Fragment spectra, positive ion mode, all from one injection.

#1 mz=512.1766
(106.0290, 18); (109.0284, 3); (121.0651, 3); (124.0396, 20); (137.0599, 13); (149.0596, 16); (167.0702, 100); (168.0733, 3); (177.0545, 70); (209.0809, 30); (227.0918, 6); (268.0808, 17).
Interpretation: Small ions: 137.0599 C8H9O2+, 124.0396 C6H6NO2+. RT = 69 s

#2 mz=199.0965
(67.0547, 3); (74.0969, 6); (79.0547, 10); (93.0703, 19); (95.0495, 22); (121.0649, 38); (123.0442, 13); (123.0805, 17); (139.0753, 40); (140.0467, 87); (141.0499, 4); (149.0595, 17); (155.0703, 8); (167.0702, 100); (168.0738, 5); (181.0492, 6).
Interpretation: Small ions: 155.0703 C8H11O3+, 123.0805 C8H11O+, 123.0442 C7H7O2+, 121.0649 C8H9O+, 95.0495 C6H7O+, 93.0703 C7H9+, 79.0547 C6H7+. RT = 71 s

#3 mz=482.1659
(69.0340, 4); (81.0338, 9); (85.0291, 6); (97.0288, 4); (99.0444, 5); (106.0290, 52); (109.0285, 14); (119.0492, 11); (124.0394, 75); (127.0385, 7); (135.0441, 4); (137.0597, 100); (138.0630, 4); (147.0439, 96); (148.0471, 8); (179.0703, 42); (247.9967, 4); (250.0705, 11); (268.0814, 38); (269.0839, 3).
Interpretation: Small ions: 124.0394 C6H6NO2+, 109.0285 C6H5O2+, 85.0291 C4H5O2+, 81.0338 C5H5O+. RT = 71 s

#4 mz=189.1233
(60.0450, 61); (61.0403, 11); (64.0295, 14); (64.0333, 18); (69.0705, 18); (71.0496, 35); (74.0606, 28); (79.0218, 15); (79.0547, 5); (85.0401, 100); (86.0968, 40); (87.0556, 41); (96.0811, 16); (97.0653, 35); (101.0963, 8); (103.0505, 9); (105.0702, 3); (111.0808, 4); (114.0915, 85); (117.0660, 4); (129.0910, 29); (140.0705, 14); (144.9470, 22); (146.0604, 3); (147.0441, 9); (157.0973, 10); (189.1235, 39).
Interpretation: Small ions: 157.0973 C7H13N2O2+, 129.0910 C7H13O2+, 114.0915 C6H12NO+, 103.0505 C3H7N2O2+, 101.0963 C6H13O+, 97.0653 C6H9O+, 96.0811 C6H10N+, 87.0556 C3H7N2O+, 86.0968 C5H12N+, 85.0401 C3H5N2O+, 74.0606 C3H8NO+, 71.0496 C4H7O+, 69.0705 C5H9+. RT = 75 s

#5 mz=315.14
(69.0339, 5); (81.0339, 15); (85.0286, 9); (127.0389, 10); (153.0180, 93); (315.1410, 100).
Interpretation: Small ions: 85.0286 C4H5O2+, 81.0339 C5H5O+, 69.0339 C4H5O+. RT = 76 s

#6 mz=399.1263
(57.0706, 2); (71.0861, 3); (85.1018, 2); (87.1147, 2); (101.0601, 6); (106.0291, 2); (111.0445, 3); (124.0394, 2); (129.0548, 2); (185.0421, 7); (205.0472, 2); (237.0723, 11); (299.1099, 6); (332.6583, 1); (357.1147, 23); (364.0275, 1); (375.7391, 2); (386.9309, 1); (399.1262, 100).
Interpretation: Small ions: 129.0548 C6H9O3+, 124.0394 C6H6NO2+, 111.0445 C6H7O2+, 101.0601 C5H9O2+, 85.1018 C6H13+, 71.0861 C5H11+. RT = 79 s

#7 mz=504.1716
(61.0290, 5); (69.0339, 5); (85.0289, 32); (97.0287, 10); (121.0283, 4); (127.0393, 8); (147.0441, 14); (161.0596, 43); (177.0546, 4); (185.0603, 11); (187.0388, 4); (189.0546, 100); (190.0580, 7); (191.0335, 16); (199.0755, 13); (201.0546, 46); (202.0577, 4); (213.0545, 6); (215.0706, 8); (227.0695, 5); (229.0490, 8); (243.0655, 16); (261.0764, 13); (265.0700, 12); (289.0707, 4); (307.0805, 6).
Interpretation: Small ions: 127.0393 C6H7O3+, 97.0287 C5H5O2+, 85.0289 C4H5O2+, 69.0339 C4H5O+, 61.0290 C2H5O2+. RT = 88 s

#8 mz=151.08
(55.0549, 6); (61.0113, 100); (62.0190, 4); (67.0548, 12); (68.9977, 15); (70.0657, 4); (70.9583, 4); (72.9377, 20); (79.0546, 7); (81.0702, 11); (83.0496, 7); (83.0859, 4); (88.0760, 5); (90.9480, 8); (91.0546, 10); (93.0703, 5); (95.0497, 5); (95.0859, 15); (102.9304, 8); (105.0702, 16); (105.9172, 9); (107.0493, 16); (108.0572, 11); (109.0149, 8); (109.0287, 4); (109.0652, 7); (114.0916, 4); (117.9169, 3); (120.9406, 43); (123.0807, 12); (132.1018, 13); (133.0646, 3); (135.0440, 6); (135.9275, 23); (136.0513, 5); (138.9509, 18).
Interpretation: No confident match or formula. RT = 90 s

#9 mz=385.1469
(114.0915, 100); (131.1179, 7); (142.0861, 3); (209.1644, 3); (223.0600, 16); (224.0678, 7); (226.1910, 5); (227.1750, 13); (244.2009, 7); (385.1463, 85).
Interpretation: Small ions: 131.1179 C6H15N2O+, 114.0915 C6H12NO+. RT = 92 s

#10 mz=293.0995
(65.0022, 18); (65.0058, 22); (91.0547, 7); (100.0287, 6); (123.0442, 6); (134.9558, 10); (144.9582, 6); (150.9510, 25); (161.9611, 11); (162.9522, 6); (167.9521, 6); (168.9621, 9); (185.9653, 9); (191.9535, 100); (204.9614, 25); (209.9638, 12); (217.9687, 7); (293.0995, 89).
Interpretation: Small ions: 123.0442 C7H7O2+, 91.0547 C7H7+. RT = 92 s

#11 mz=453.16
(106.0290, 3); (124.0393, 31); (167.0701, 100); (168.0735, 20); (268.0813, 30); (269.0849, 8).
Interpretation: Tentative composition C21H26NO10+. What was isolated is the M+1 isotope of that ion. (p = 0.60). RT = 94 s

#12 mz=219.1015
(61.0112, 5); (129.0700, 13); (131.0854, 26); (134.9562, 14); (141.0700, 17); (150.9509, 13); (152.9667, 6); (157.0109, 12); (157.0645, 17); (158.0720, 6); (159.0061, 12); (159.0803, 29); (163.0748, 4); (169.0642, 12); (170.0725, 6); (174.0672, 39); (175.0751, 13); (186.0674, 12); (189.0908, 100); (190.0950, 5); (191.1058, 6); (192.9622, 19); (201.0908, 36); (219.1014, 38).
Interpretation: Small ions: 159.0803 C11H11O+, 158.0720 C9H8N3+, 141.0700 C11H9+, 131.0854 C10H11+, 129.0700 C10H9+. RT = 95 s

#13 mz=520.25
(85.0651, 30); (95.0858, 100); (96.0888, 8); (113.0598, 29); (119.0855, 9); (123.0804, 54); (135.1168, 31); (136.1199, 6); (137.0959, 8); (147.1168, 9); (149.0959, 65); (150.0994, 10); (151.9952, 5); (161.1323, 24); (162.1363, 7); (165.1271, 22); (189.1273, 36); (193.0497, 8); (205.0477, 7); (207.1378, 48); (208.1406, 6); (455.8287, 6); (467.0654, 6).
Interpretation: Small ions: 161.1323 C12H17+, 149.0959 C10H13O+, 147.1168 C11H15+, 137.0959 C9H13O+, 123.0804 C8H11O+, 119.0855 C9H11+, 113.0598 C6H9O2+, 95.0858 C7H11+, 85.0651 C5H9O+. RT = 96 s

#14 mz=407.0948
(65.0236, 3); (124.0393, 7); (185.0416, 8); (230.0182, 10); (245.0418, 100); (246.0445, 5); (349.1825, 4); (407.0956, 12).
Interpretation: Small ions: 124.0393 C6H6NO2+. RT = 97 s

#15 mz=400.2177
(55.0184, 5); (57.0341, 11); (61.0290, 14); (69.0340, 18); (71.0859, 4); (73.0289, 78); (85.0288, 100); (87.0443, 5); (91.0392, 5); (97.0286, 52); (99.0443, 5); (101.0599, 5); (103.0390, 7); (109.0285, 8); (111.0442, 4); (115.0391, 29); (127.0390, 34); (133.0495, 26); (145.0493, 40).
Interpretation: Small ions: 127.0390 C6H7O3+, 115.0391 C5H7O3+, 109.0285 C6H5O2+, 103.0390 C4H7O3+, 99.0443 C5H7O2+, 97.0286 C5H5O2+, 91.0392 C3H7O3+, 87.0443 C4H7O2+, 85.0288 C4H5O2+, 73.0289 C3H5O2+, 69.0340 C4H5O+, 61.0290 C2H5O2+, 55.0184 C3H3O+. RT = 99 s

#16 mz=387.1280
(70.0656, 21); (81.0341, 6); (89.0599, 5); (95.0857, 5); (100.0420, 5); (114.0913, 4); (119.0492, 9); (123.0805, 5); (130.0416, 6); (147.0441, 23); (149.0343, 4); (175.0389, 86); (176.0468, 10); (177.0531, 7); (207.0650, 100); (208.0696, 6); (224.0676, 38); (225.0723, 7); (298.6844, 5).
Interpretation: Small ions: 123.0805 C8H11O+, 95.0857 C7H11+, 89.0599 C4H9O2+, 81.0341 C5H5O+, 70.0656 C4H8N+. RT = 102 s

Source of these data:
Source: Euphorbiaceae
MS platform: Q-Exactive Plus
Preparation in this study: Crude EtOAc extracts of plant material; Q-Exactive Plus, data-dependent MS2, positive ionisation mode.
Setting: New Caledonia
Method: Q-Exactive Plus, ddMS2, positive mode
Material: plant crude extract
Extract: ethyl acetate
Dataset: New Caledonian Euphorbiaceae part1
MassIVE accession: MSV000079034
